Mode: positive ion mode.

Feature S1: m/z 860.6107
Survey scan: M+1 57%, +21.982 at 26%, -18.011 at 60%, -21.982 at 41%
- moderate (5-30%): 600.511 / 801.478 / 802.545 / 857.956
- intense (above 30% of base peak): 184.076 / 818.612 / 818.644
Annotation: Tentative composition C50H87NO8P+. It comes off at 2.3 min.
Peaks:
- 184.076: C12H10NO+
- 818.612: C48H85NO7P+ loss of C2H2O

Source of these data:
Source: Homo sapiens
MS platform: ABI Sciex 6600 TripleTOF
Sample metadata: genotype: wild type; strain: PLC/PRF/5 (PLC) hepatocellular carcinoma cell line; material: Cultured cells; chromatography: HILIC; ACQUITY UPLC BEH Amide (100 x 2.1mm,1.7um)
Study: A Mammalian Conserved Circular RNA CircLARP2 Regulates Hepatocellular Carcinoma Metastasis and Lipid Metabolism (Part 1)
